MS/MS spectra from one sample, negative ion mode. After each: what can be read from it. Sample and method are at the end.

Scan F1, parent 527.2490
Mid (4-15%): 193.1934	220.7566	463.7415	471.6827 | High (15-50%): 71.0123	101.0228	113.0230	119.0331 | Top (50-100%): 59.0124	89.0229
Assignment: Ion formula probably C26H39O11-. Much of the strong signal is not assigned to this ion.

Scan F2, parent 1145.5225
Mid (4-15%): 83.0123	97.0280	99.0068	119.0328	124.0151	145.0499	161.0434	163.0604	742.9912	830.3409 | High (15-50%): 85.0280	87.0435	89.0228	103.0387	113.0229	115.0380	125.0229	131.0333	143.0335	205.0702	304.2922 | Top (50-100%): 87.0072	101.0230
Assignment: Ion formula probably C51H85O28-.

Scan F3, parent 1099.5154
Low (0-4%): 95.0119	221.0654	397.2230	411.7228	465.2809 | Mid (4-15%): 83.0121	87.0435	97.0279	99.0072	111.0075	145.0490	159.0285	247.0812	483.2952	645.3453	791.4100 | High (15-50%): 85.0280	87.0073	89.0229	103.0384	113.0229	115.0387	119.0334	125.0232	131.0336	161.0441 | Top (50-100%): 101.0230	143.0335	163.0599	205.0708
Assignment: Ion formula probably C50H83O26-. This ion alone may not settle the call.

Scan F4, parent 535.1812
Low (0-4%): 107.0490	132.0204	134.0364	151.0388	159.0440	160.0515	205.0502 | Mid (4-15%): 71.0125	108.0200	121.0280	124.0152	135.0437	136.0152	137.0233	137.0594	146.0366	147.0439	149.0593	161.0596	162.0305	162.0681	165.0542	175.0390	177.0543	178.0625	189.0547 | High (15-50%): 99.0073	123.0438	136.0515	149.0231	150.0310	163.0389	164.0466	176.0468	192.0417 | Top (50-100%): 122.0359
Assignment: Ion formula probably C26H31O12-. This scan alone may not settle the call.

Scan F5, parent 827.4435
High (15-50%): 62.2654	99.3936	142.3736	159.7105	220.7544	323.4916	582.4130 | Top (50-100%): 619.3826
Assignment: Ion C42H67O16-, likely [M+HCOO]- of C41H66O14; structure open. Much of the strong signal is not assigned to this ion.

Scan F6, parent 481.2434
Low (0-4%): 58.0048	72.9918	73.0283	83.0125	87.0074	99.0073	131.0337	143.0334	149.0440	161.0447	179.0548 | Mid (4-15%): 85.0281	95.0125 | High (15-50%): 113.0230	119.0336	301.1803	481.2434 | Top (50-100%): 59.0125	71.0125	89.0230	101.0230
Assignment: Ion C25H37O9-, likely [M-H]- of C25H38O9; structure open.

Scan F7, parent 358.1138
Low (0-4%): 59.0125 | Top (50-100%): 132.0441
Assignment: Ion formula probably C15H20NO9-.

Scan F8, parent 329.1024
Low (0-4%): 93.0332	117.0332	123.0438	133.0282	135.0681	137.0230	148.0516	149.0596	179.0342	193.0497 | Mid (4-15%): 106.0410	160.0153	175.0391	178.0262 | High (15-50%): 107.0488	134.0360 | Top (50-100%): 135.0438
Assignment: Ion C18H17O6-, likely [M-H]- of C18H18O6; structure open.
